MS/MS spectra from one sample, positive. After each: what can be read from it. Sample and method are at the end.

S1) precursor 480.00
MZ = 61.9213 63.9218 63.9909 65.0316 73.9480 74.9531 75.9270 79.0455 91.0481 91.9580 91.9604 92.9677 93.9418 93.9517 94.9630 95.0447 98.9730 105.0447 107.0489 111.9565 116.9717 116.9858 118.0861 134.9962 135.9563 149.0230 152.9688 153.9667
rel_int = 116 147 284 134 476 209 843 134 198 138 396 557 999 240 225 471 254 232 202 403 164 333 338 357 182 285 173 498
Likely inorganic or metal-containing ion. (p = 0.80). RT = 31 s

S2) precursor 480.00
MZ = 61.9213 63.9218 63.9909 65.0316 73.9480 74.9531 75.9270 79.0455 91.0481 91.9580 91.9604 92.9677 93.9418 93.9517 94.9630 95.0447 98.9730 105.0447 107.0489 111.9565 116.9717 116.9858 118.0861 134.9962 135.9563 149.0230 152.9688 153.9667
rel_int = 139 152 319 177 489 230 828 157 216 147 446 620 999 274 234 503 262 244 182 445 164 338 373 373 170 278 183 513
Likely inorganic or metal-containing ion. (p = 0.80). RT = 32 s

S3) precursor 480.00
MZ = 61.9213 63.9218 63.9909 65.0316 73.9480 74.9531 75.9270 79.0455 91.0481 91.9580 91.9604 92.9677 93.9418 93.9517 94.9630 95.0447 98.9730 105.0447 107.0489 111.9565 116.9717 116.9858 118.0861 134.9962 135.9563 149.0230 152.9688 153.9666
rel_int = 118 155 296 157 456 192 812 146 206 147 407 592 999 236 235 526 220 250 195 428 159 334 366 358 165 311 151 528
Likely inorganic or metal-containing ion. (p = 0.80). RT = 32 s

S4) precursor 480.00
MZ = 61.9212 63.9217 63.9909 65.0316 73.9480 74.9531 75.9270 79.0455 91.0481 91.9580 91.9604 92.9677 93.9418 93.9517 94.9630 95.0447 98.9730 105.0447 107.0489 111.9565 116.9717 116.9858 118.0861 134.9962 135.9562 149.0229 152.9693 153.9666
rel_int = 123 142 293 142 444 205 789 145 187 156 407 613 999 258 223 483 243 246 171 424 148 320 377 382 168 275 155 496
Likely inorganic or metal-containing ion. (p = 0.80). RT = 33 s

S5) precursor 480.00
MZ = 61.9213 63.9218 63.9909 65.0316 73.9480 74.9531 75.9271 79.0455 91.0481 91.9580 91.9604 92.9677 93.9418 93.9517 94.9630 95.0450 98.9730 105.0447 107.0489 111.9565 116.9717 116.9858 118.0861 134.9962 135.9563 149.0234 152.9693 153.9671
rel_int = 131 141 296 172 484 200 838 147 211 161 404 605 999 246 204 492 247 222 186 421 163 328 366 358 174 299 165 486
Likely inorganic or metal-containing ion. (p = 0.80). RT = 33 s

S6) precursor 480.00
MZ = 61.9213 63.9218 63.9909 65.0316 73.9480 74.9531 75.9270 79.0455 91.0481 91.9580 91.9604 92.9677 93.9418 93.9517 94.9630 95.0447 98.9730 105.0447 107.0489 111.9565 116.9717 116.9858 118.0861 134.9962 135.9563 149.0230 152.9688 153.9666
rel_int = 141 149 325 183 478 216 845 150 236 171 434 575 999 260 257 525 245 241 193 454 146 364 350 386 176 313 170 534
Likely inorganic or metal-containing ion. (p = 0.80). RT = 34 s

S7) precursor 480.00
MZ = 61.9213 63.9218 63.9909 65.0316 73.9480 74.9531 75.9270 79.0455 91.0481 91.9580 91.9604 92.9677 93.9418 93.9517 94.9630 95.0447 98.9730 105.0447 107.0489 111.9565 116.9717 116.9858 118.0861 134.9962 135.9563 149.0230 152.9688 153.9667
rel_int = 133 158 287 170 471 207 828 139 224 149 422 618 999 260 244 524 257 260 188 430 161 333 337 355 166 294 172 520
Likely inorganic or metal-containing ion. (p = 0.80). RT = 35 s

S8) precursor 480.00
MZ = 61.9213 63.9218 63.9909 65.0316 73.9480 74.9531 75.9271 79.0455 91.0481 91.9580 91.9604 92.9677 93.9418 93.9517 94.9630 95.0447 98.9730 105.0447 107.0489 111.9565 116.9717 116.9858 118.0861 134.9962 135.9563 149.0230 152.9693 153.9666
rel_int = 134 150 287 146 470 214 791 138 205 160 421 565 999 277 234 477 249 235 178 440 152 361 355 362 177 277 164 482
Likely inorganic or metal-containing ion. (p = 0.80). RT = 35 s

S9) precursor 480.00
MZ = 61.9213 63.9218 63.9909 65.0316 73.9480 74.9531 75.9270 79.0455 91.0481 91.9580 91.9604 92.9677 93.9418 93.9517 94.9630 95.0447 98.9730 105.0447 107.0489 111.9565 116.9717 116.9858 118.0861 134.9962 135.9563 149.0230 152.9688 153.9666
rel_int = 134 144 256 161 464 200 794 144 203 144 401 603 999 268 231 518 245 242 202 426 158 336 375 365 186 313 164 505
Likely inorganic or metal-containing ion. (p = 0.80). RT = 36 s

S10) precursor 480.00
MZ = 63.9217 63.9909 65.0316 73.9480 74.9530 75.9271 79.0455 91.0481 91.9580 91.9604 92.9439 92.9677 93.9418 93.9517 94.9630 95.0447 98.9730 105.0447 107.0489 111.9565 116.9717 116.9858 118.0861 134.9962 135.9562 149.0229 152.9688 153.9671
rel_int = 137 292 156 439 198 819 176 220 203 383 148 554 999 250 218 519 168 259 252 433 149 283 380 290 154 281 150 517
Likely inorganic or metal-containing ion. (p = 0.80). RT = 36 s

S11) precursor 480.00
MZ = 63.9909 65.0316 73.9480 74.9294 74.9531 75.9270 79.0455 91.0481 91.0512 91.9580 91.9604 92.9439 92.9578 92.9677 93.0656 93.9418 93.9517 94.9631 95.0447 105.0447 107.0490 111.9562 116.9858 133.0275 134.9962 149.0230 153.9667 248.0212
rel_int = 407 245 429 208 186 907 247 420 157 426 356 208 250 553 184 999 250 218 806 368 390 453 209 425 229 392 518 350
Likely inorganic or metal-containing ion. A better scan would help confirm this. (p = 0.78). RT = 37 s

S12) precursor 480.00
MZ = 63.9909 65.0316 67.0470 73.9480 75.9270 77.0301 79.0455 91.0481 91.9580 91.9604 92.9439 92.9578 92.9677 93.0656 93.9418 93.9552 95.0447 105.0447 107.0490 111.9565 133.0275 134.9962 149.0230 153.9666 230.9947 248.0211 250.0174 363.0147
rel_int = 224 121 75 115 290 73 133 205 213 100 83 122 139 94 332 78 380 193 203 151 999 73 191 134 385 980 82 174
Likely inorganic or metal-containing ion. A better scan would help confirm this. (p = 0.78). RT = 37 s

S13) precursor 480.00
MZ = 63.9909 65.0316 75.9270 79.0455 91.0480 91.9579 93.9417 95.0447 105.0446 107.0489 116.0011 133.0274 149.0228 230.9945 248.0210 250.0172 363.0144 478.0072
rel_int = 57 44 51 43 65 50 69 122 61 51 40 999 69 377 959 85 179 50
Likely inorganic or metal-containing ion. A better scan would help confirm this. (p = 0.78). RT = 38 s

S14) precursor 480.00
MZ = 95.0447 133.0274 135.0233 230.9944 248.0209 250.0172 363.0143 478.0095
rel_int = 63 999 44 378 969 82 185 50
Likely inorganic or metal-containing ion. A better scan would help confirm this. (p = 0.78). RT = 38 s

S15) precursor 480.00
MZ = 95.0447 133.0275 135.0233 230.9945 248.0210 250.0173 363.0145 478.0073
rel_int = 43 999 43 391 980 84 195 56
Likely inorganic or metal-containing ion. A better scan would help confirm this. (p = 0.78). RT = 39 s

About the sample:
Method: in-house method, reversed-phase LC-HRMS
Run type: blank
